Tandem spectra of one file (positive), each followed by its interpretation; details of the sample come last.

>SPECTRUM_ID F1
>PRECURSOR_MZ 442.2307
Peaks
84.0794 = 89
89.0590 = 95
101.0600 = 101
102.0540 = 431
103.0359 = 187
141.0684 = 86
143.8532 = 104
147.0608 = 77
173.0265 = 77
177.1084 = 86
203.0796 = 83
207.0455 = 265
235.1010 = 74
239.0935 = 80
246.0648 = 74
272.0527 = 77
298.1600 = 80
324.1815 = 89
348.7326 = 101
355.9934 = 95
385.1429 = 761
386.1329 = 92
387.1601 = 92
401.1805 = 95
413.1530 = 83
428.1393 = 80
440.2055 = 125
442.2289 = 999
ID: Fragments with one fitting formula: 102.0540 C4H8NO2+, 101.0600 C5H9O2+, 89.0590 C4H9O2+. RT = 2.6 min

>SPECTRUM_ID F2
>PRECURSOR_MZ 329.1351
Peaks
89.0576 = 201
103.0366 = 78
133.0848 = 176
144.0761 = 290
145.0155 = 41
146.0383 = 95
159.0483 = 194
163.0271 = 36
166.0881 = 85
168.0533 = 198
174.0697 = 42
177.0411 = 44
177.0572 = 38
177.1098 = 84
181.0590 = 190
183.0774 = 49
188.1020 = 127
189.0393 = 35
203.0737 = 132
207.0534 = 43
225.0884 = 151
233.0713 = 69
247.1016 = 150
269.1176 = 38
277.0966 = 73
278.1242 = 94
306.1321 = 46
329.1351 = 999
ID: Precursor loses C6H10O4 to 183.0774. Fragments with one fitting formula: 144.0761 C5H10N3O2+. RT = 3.0 min

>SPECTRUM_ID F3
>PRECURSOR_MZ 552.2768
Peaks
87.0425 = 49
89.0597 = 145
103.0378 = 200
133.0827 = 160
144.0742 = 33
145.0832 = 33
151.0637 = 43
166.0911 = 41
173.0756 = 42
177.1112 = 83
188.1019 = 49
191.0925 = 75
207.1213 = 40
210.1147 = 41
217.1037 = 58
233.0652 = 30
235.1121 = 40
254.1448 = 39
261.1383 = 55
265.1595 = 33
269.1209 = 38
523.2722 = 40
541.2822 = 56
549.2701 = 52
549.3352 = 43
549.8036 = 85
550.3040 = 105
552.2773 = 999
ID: Fragments with one fitting formula: 89.0597 C4H9O2+. Possible markers: 89.0597 (polyethylene glycol unit). RT = 3.5 min

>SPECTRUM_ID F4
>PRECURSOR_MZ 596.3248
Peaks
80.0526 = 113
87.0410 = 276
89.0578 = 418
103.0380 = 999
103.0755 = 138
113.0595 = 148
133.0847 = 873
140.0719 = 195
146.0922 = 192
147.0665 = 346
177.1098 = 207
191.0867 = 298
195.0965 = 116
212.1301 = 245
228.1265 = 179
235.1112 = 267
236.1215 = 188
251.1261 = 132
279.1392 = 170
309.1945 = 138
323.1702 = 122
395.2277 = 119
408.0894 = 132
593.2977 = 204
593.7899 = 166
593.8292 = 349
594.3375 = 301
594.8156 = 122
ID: Fragments with one fitting formula: 103.0755 C5H11O2+, 103.0380 C4H7O3+. RT = 3.6 min

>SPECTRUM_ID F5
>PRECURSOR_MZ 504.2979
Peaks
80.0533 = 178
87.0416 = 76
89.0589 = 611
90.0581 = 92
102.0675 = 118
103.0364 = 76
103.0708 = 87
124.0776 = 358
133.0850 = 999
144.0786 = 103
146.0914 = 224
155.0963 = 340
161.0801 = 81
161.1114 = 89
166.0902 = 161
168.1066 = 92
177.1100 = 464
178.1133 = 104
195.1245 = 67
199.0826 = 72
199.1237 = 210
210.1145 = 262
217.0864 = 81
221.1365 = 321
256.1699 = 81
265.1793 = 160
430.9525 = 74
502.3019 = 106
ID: Best ion formula, uncertain: C21H46NO12+. This scan alone may not settle the call. RT = 3.8 min

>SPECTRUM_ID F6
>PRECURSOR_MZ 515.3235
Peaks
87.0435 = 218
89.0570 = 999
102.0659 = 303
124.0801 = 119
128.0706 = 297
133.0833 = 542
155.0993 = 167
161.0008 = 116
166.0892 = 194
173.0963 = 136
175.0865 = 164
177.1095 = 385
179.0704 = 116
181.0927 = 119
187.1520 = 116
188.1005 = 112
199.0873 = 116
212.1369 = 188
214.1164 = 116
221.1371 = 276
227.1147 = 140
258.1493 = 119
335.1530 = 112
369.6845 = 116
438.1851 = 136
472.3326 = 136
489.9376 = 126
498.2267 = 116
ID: Fragments with one fitting formula: 128.0706 C6H10NO2+, 87.0435 C4H7O2+. RT = 4.0 min

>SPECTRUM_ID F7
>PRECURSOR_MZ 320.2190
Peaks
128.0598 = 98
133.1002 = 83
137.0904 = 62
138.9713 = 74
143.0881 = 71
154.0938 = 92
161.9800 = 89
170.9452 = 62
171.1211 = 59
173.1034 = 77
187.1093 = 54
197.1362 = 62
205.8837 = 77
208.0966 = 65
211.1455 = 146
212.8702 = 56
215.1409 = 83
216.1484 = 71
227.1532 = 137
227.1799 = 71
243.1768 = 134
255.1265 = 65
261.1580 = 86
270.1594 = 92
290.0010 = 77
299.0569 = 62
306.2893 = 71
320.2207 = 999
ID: Best ion formula, uncertain: C17H31NNaO3+. This ion alone may not settle the call. RT = 4.1 min

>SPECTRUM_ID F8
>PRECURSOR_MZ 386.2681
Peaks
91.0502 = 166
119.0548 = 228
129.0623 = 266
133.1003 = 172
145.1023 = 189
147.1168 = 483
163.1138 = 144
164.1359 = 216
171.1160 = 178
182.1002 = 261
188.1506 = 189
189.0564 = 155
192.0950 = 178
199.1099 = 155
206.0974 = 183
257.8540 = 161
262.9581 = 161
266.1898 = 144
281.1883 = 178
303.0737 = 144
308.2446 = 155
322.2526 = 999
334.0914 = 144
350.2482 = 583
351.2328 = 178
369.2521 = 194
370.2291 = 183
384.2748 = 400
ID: Best ion formula, uncertain: C24H36NO3+. RT = 4.9 min

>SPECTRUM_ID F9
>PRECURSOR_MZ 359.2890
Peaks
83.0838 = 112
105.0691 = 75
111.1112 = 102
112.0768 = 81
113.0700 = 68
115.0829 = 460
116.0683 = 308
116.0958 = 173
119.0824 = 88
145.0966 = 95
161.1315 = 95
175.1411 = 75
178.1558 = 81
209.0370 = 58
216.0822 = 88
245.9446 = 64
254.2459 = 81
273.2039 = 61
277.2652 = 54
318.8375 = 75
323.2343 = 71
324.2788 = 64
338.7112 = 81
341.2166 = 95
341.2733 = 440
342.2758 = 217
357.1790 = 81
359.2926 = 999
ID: Fragments with one fitting formula: 145.0966 C6H13N2O2+, 113.0700 C5H9N2O+, 105.0691 C8H9+. RT = 4.9 min

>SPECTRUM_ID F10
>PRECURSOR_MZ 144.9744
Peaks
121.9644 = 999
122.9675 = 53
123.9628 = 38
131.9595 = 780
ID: Likely inorganic or metal-containing ion. (p = 0.80). RT = 7.1 min

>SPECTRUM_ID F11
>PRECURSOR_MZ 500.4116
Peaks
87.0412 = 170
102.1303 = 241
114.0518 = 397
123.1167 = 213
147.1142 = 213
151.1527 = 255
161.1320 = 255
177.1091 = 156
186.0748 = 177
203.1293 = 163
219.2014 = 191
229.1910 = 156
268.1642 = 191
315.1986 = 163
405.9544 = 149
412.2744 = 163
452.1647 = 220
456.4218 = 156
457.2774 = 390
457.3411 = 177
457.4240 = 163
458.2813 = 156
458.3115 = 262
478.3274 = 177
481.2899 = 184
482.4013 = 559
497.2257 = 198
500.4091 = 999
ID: Precursor loses H2O to 482.4013, CO2 to 456.4218. Fragments with one fitting formula: 161.1320 C12H17+, 123.1167 C9H15+. RT = 9.6 min

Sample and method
Species: Homo sapiens
MS platform: maXis impact HD
Material: stool (fecal swab)
Extract: 90% ethanol-water
Method: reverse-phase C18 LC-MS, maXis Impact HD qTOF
Data set: American Gut Phase 1 - Metabolomics
